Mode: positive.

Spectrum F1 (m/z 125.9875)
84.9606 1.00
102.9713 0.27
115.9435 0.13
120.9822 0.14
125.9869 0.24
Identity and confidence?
Probably not a sample metabolite as such: iron adduct ion, FeC3H6N2+. Elutes at 18 s.

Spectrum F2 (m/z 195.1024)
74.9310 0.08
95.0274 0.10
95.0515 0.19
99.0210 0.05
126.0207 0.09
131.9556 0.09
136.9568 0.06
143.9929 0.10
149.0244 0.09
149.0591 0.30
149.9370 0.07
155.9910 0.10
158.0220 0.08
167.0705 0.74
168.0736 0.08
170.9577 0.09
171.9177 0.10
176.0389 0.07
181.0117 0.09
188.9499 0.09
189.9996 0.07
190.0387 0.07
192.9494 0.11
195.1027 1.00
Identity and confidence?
Likely formula C11H14O3 ([M+H]+, ion C11H15O3+). Elutes at 353 s.

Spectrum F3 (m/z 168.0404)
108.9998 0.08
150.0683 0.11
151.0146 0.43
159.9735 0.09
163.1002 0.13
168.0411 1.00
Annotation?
Mass differences fit NH3 to 151.0146. Formula candidates: C6H6N3O3+ (34% of fragment height). If right, neutral C6H5N3O3, [M+H]+. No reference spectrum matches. Elutes at 809 s.

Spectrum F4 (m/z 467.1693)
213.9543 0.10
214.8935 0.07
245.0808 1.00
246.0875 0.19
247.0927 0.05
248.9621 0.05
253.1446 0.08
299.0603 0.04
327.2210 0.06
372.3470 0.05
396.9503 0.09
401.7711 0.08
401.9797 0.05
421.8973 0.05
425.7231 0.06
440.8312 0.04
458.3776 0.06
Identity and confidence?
Tentatively Diethyl phthalate, CCOC(=O)c1ccccc1C(=O)OCC (C12H14O4, [2M+Na]+). This ion alone may not settle the call. Elutes at 307 s.
Annotated peaks: 253.1446 = C14H21O4+ | 245.0808 = C14H13O4+

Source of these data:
Instrument: maXis 4G
This injection: run type: blank
Data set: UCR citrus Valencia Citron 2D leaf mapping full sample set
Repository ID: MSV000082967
